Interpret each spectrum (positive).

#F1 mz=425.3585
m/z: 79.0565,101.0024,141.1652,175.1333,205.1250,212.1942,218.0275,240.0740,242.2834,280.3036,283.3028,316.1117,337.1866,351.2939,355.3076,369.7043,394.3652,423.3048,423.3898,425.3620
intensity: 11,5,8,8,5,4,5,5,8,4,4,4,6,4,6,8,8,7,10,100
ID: Ion formula probably C24H50NaO4+. Another ion of the same compound would help confirm this. It comes off at 8.6 min.

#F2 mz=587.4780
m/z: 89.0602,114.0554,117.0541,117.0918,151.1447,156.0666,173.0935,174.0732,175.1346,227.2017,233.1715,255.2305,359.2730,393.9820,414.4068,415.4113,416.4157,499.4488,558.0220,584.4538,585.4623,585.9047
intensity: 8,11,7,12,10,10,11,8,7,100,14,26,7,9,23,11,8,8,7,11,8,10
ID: By mass alone: 117.0918 C6H13O2+, 117.0541 C5H9O3+, 114.0554 C5H8NO2+, 89.0602 C4H9O2+. Formula: undetermined. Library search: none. It comes off at 8.6 min.

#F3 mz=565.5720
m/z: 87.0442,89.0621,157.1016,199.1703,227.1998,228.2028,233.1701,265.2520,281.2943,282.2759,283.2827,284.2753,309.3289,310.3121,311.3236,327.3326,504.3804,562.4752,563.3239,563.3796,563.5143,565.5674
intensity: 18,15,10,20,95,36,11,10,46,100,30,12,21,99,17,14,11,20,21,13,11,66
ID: By mass alone: 157.1016 C12H13+, 87.0442 C4H7O2+. Formula: undetermined. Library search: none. It comes off at 8.6 min.

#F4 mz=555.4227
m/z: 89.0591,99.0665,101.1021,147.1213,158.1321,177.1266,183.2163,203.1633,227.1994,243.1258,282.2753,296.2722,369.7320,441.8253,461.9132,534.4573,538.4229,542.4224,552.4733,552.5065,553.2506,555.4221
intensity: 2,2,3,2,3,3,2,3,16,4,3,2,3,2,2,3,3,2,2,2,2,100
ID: Ion formula probably C30H60NaO7+. This scan alone may not settle the call. It comes off at 8.7 min.

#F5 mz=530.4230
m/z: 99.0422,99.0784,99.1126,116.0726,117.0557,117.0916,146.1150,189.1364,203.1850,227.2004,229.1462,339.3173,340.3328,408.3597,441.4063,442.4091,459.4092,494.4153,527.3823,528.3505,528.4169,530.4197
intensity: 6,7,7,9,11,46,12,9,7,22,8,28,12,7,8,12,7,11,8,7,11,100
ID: By mass alone: 117.0916 C6H13O2+. Formula: undetermined. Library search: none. It comes off at 8.7 min.

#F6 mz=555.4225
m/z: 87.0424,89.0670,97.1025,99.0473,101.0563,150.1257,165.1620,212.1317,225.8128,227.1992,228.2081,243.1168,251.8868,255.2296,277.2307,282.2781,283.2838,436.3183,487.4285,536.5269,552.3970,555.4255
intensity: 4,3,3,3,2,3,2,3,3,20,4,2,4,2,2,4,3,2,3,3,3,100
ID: The ion is C30H60NaO7+. This scan alone may not settle the call. It comes off at 8.7 min.

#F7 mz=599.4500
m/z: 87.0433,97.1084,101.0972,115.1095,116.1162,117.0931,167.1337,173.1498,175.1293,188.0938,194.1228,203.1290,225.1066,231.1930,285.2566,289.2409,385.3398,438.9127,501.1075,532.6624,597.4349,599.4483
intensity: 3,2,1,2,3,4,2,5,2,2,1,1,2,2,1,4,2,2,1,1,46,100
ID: Ion formula probably C32H64NaO8+. Another ion of the same compound would help confirm this. It comes off at 8.7 min.

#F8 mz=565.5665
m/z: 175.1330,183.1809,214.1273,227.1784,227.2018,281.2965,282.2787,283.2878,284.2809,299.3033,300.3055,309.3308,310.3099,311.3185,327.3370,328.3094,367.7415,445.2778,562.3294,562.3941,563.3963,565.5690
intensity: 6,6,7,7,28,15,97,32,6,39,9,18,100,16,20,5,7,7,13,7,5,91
ion: -,-,-,C17H23+,-,-,C18H36NO+,-,-,C18H39N2O+,-,-,C20H40NO+,-,C20H43N2O+,-,-,-,-,-,-,C36H73N2O2+ (precursor)
ID: Ion C36H73N2O2+, likely [M+H]+ of C36H72N2O2; structure open. It comes off at 8.7 min.
Candidates for C36H72N2O2 [M+H]+, with the chance of each: N-[2-(hexadecanoylamino)ethyl]octadecanamide, CCCCCCCCCCCCCCCCCC(=O)NCCNC(=O)CCCCCCCCCCCCCCC (35%); N-[4-(hexadecanoylamino)butyl]hexadecanamide, CCCCCCCCCCCCCCCC(=O)NCCCCNC(=O)CCCCCCCCCCCCCCC (16%); none of these (49%)

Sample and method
Organism: Homo sapiens
MS platform: maXis impact HD
Sample: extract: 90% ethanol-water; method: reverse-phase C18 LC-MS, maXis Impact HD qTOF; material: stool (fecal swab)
Dataset: American Gut Phase 1 - Metabolomics
Tags: human, stool, fecal, metabolome
